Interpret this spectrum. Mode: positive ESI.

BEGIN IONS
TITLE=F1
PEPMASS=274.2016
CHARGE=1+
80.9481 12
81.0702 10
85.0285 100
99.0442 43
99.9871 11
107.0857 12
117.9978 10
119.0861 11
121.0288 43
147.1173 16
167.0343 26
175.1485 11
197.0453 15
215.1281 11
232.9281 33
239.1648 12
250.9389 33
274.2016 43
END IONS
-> Best ion formula, uncertain: C14H28NO4+. (p = 0.79). Retention time: 2.9 min.
Peaks: 81.0702 C6H9+; 85.0285 C4H5O2+; 99.0442 C5H7O2+; 107.0857 C8H11+; 119.0861 C9H11+; 121.0288 C7H5O2+; 147.1173 C11H15+; 175.1485 C13H19+ (loss of CH9NO4); 215.1281 C11H19O4+ (loss of C3H9N); 239.1648 C14H23O3+ (loss of H2O + NH3); 274.2016 C14H28NO4+ (precursor)

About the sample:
Organism: Mus musculus
Acquired on: Q Exactive
Time: 10 weeks
Material: blood plasma
Title: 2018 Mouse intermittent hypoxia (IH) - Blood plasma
